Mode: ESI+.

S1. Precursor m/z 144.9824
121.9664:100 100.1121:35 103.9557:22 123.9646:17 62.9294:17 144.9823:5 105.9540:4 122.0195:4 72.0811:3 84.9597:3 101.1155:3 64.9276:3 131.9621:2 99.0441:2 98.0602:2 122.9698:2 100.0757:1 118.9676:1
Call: Reads as inorganic or metal-containing ion. Confidence 0.80. Observed at 338 s.

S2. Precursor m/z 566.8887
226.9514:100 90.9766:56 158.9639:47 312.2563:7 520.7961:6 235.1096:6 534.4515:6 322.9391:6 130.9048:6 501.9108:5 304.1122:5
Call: Reads as inorganic or metal-containing ion. Confidence 0.80. Observed at 338 s.

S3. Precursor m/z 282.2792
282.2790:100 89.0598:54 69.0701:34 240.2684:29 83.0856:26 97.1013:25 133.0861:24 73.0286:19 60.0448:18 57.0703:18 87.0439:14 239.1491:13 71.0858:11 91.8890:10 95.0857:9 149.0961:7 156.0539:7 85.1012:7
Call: Ion formula C18H36NO+; adduct and structure open. Confidence 1.00. Observed at 340 s.
Structure candidates, most likely first: N-[(2S,3R)-3-hydroxyhexadecan-2-yl]acetamide, CCCCCCCCCCCCCC(O)C(C)NC(C)=O as [M+H-H2O]+, p=0.32; N-[(E)-hexadec-2-enyl]acetamide, CCCCCCCCCCCCCC=CCNC(C)=O as [M+H]+, p=0.04; something else, p=0.64
Peak formulas, by exact mass: m/z 57.0703 C4H9+; m/z 60.0448 C2H6NO+; m/z 69.0701 C5H9+; m/z 71.0858 C5H11+; m/z 83.0856 C6H11+ (C12H25NO lost); m/z 85.1012 C6H13+ (C12H23NO lost); m/z 95.0857 C7H11+ (C11H25NO lost); m/z 97.1013 C7H13+ (C11H23NO lost); m/z 240.2684 C16H34N+ (C2H2O lost); m/z 282.2790 precursor

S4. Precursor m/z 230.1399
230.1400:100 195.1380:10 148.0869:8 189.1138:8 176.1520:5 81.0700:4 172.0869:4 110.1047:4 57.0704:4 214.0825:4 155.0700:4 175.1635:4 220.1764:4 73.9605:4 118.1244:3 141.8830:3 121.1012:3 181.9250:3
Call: Tentative composition C12H16N5+. This scan alone may not settle the call. Observed at 340 s.

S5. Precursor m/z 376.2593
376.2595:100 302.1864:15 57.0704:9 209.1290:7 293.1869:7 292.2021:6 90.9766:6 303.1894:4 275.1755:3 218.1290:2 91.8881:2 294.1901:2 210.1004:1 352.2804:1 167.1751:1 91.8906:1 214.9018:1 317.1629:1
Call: Likely CC(C)(C)C(=O)Nc1cc(NC(=O)C(C)(C)C)cc(NC(=O)C(C)(C)C)c1 (C21H33N3O3, [M+H]+). Confidence 0.73. Observed at 341 s.
Structure candidates for C21H33N3O3 [M+H]+, most likely first: CC(C)(C)C(=O)Nc1cc(NC(=O)C(C)(C)C)cc(NC(=O)C(C)(C)C)c1, p=0.73; something else, p=0.27
Peak formulas, by exact mass: m/z 57.0704 C4H9+; m/z 209.1290 C11H17N2O2+ (C10H17NO lost); m/z 218.1290 C12H16N3O+ (C9H18O2 lost); m/z 275.1755 C16H23N2O2+ (C5H11NO lost); m/z 292.2021 C16H26N3O2+ (C5H8O lost); m/z 293.1869 C16H25N2O3+ (C5H9N lost); m/z 302.1864 C17H24N3O2+ (C4H10O lost); m/z 376.2595 precursor

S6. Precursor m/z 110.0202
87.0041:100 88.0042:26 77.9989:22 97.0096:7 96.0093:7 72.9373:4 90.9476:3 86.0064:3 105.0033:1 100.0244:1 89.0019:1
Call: Probably not a sample metabolite as such: magnesium adduct ion, MgC2H4N3O+. Confidence 0.91. Observed at 341 s.

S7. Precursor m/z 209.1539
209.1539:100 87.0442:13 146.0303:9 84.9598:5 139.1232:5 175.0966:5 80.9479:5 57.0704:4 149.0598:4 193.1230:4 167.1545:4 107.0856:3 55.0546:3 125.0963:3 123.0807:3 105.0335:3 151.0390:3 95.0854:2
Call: Tentative composition C13H21O2+. This scan alone may not settle the call. Observed at 342 s.

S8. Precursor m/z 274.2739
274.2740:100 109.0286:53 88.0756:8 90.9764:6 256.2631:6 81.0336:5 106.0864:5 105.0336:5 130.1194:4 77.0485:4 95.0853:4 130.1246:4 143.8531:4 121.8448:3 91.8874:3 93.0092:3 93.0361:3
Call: Ion formula C16H36NO2+; adduct and structure open. Observed at 344 s.

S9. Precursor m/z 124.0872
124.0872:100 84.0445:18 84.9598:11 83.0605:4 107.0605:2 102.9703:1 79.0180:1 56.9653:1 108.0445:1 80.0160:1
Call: Tentative composition C6H10N3+. Observed at 345 s.

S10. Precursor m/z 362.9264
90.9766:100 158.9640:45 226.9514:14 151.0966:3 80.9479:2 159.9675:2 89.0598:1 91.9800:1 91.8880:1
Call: Probably not a sample metabolite as such: salt cluster ion, C5H5O10Na6+. Confidence 0.94. Observed at 348 s.

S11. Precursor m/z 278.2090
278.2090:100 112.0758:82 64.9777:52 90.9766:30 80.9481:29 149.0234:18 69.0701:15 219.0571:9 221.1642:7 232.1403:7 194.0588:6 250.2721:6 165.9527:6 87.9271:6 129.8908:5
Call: Tentative composition C15H29NNaO2+. This ion alone may not settle the call. Observed at 348 s.

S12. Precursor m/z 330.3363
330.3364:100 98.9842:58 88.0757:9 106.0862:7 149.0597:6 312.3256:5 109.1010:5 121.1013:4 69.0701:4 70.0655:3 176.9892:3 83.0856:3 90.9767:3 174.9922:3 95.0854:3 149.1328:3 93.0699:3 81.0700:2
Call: Ion C20H44NO2+, likely [M+NH4]+ of C20H40O2; structure open. Observed at 349 s.

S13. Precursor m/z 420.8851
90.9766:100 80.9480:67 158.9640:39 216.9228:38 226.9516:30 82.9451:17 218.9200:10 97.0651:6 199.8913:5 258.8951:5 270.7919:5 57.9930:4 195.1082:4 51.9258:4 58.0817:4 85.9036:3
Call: Reads as inorganic or metal-containing ion. Confidence 0.80. Observed at 353 s.

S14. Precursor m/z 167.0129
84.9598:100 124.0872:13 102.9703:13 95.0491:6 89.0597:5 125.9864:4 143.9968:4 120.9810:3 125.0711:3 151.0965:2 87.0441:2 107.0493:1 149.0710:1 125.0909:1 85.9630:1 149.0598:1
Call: Reads as inorganic or metal-containing ion. Confidence 0.80. Observed at 353 s.

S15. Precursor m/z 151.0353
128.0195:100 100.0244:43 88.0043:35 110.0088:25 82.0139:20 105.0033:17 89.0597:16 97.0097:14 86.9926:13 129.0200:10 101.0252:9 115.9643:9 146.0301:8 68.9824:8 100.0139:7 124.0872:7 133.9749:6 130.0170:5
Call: Probably not a sample metabolite as such: magnesium adduct ion, MgC5H7N2O2+. This scan alone may not settle the call. Confidence 0.77. Observed at 354 s.

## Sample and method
Mass spectrometer: Q Exactive
Study design: Runs include samples, blanks and pooled QC mixes run before, during and after the sequence.
Title: Laboratory UC Berkeley Metabolomics
Repository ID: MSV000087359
